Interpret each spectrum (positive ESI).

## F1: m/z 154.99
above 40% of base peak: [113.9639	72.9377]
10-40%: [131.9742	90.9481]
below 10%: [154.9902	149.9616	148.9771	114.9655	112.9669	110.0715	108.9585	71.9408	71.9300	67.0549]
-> Likely inorganic or metal-containing ion. RT = 5.3 min

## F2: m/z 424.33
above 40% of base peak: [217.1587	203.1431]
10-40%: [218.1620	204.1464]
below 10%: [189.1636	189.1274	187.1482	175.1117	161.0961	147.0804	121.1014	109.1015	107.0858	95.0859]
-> Ion formula probably C29H43O2+. What was isolated is the M+1 isotope of that ion. RT = 5.4 min

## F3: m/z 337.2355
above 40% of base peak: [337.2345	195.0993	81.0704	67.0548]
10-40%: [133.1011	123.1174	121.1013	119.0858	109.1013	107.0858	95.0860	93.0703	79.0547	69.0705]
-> Fragments with one fitting formula: 119.0858 C9H11+, 109.1013 C8H13+, 107.0858 C8H11+, 95.0860 C7H11+, 93.0703 C7H9+, 81.0704 C6H9+, 79.0547 C6H7+, 69.0705 C5H9+, 67.0548 C5H7+. RT = 5.3 min

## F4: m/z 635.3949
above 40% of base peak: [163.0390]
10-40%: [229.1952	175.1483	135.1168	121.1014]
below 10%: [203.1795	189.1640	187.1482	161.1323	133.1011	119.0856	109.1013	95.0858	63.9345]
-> Fragments with one fitting formula: 161.1323 C12H17+, 119.0856 C9H11+, 109.1013 C8H13+, 95.0858 C7H11+. RT = 5.6 min

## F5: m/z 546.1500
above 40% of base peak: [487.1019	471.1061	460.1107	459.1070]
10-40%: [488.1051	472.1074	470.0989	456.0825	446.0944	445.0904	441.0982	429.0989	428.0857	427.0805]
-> Ion formula probably C30H25O10+. What was isolated is the M+1 isotope of that ion. RT = 5.5 min

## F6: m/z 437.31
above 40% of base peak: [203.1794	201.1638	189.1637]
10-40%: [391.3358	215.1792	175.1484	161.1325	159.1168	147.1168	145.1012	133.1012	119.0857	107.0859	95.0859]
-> Fragments with one fitting formula: 161.1325 C12H17+, 119.0857 C9H11+, 107.0859 C8H11+, 95.0859 C7H11+. RT = 5.4 min

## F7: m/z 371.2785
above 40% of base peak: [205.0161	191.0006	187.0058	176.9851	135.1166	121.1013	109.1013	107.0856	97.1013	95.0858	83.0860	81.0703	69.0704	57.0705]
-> Fragments with one fitting formula: 109.1013 C8H13+, 107.0856 C8H11+, 97.1013 C7H13+, 95.0858 C7H11+, 83.0860 C6H11+, 81.0703 C6H9+, 69.0704 C5H9+, 57.0705 C4H9+. RT = 5.6 min

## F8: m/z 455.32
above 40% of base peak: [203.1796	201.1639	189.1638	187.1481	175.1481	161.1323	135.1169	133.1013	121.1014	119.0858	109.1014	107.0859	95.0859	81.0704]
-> Fragments with one fitting formula: 161.1323 C12H17+, 119.0858 C9H11+, 109.1014 C8H13+, 107.0859 C8H11+, 95.0859 C7H11+, 81.0704 C6H9+. RT = 5.6 min

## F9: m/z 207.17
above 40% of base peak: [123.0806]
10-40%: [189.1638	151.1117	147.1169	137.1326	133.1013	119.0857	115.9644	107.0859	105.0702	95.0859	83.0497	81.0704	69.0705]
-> Unknown. RT = 5.4 min

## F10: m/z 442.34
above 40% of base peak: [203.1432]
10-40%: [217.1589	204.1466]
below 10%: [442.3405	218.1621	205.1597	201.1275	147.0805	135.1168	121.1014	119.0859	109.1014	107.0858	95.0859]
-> Likely formula C29H44O3 ([M+H]+, ion C29H45O3+). What was isolated is the M+1 isotope of that ion. RT = 5.5 min

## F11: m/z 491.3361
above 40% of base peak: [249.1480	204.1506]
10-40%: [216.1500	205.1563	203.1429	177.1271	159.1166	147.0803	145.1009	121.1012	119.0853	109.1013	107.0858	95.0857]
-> Fragments with one fitting formula: 119.0853 C9H11+, 109.1013 C8H13+, 107.0858 C8H11+, 95.0857 C7H11+. RT = 5.5 min

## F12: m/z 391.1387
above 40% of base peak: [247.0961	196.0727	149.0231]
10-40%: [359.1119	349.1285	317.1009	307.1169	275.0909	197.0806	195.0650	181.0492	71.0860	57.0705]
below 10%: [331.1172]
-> Probably not a sample metabolite as such: calcium adduct ion, CaC14H27N2O8+. RT = 5.5 min

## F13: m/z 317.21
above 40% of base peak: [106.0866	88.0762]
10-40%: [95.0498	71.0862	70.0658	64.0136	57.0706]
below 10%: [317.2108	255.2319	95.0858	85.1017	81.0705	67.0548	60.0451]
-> Fragments with one fitting formula: 106.0866 C4H12NO2+, 95.0498 C6H7O+, 88.0762 C4H10NO+, 85.1017 C6H13+, 81.0705 C6H9+, 71.0862 C5H11+, 70.0658 C4H8N+, 67.0548 C5H7+, 60.0451 C2H6NO+, 57.0706 C4H9+. RT = 5.3 min

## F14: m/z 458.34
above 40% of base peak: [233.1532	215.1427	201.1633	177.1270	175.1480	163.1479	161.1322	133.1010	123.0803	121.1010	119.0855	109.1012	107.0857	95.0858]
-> Fragments with one fitting formula: 163.1479 C12H19+, 161.1322 C12H17+, 119.0855 C9H11+, 109.1012 C8H13+, 107.0857 C8H11+, 95.0858 C7H11+. RT = 5.6 min

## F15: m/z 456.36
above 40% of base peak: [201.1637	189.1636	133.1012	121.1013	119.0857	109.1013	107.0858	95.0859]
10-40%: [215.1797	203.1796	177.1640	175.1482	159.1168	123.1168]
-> Fragments with one fitting formula: 119.0857 C9H11+, 109.1013 C8H13+, 107.0858 C8H11+, 95.0859 C7H11+. RT = 5.4 min

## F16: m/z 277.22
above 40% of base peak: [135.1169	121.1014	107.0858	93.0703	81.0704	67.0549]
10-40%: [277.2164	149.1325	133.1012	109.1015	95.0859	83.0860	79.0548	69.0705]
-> Fragments with one fitting formula: 69.0705 C5H9+, 67.0549 C5H7+. RT = 5.6 min

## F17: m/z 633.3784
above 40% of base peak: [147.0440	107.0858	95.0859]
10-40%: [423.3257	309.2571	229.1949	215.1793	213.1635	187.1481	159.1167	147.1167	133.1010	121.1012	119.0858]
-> Fragments with one fitting formula: 119.0858 C9H11+, 107.0858 C8H11+, 95.0859 C7H11+. RT = 5.5 min

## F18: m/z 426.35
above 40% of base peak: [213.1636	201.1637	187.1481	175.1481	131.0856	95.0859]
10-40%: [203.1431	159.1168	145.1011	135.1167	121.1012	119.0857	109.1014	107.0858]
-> Fragments with one fitting formula: 131.0856 C10H11+, 119.0857 C9H11+, 109.1014 C8H13+, 107.0858 C8H11+, 95.0859 C7H11+. RT = 5.5 min

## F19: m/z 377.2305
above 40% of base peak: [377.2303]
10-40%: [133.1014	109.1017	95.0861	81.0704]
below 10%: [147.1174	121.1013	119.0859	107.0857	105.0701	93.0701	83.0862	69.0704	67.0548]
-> Fragments with one fitting formula: 119.0859 C9H11+, 109.1017 C8H13+, 107.0857 C8H11+, 105.0701 C8H9+, 95.0861 C7H11+, 93.0701 C7H9+, 83.0862 C6H11+, 81.0704 C6H9+, 69.0704 C5H9+, 67.0548 C5H7+. RT = 5.3 min

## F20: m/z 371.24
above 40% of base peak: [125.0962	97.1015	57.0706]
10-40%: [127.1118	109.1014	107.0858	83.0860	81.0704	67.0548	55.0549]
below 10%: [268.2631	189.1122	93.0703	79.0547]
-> Fragments with one fitting formula: 109.1014 C8H13+, 107.0858 C8H11+, 97.1015 C7H13+, 93.0703 C7H9+, 83.0860 C6H11+, 81.0704 C6H9+, 79.0547 C6H7+, 67.0548 C5H7+, 57.0706 C4H9+, 55.0549 C4H7+. RT = 5.2 min

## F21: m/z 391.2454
above 40% of base peak: [391.2450	149.0231]
10-40%: [71.0860	57.0705]
below 10%: [359.1826	187.1480	159.1169	150.0267	121.1012	107.0857	95.0857	93.0701	81.0703	64.8837]
-> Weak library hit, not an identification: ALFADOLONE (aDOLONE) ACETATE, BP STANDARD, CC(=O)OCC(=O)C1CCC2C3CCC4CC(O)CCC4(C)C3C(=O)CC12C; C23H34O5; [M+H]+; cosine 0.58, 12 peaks. Fragments with one fitting formula: 71.0860 C5H11+, 57.0705 C4H9+. RT = 5.6 min

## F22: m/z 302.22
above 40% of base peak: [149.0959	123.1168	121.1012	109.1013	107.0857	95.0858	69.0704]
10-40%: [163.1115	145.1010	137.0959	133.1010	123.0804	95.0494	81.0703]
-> Ion formula probably C20H29O2+. What was isolated is the M+1 isotope of that ion. RT = 5.6 min

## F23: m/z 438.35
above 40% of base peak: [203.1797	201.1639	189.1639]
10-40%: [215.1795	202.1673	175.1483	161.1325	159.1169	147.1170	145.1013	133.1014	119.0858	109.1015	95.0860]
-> Fragments with one fitting formula: 161.1325 C12H17+, 119.0858 C9H11+, 109.1015 C8H13+, 95.0860 C7H11+. RT = 5.4 min

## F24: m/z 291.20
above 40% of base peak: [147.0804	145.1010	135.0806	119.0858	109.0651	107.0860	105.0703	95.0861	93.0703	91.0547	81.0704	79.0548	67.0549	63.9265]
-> Fragments with one fitting formula: 91.0547 C7H7+, 81.0704 C6H9+, 79.0548 C6H7+, 67.0549 C5H7+. RT = 5.3 min

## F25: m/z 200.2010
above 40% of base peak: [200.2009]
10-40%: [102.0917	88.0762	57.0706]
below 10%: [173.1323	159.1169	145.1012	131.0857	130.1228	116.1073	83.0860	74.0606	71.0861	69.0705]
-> Fragments with one fitting formula: 116.1073 C6H14NO+, 102.0917 C5H12NO+, 88.0762 C4H10NO+, 83.0860 C6H11+, 74.0606 C3H8NO+, 71.0861 C5H11+, 69.0705 C5H9+, 57.0706 C4H9+. RT = 5.4 min

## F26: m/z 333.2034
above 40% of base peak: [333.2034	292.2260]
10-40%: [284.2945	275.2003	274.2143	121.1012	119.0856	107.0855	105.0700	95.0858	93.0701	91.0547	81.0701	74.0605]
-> Fragments with one fitting formula: 119.0856 C9H11+, 107.0855 C8H11+, 105.0700 C8H9+, 95.0858 C7H11+, 93.0701 C7H9+, 91.0547 C7H7+, 81.0701 C6H9+, 74.0605 C3H8NO+. RT = 5.5 min

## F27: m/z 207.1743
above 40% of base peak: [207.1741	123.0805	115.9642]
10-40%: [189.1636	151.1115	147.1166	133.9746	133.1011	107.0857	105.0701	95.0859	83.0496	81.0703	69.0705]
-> Fragments with one fitting formula: 107.0857 C8H11+, 105.0701 C8H9+, 95.0859 C7H11+, 83.0496 C5H7O+, 81.0703 C6H9+, 69.0705 C5H9+. RT = 5.5 min

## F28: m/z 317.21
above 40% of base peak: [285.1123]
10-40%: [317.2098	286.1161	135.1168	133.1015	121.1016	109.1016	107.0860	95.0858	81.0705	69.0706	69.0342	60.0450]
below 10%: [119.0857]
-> Fragments with one fitting formula: 119.0857 C9H11+, 109.1016 C8H13+, 107.0860 C8H11+, 95.0858 C7H11+, 81.0705 C6H9+, 69.0706 C5H9+, 69.0342 C4H5O+, 60.0450 C2H6NO+. RT = 5.6 min

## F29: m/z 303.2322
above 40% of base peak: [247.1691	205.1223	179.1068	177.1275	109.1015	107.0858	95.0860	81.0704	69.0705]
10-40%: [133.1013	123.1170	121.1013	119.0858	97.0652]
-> Fragments with one fitting formula: 119.0858 C9H11+, 109.1015 C8H13+, 107.0858 C8H11+, 97.0652 C6H9O+, 95.0860 C7H11+, 81.0704 C6H9+, 69.0705 C5H9+. RT = 5.3 min

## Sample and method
Sample origin: Euphorbiaceae
MS platform: Q-Exactive Plus
Preparation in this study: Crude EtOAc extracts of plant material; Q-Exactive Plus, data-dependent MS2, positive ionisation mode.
Method: Q-Exactive Plus, ddMS2, positive mode
Setting: New Caledonia
Material: plant crude extract
Extract: ethyl acetate
Project: New Caledonian Euphorbiaceae part1
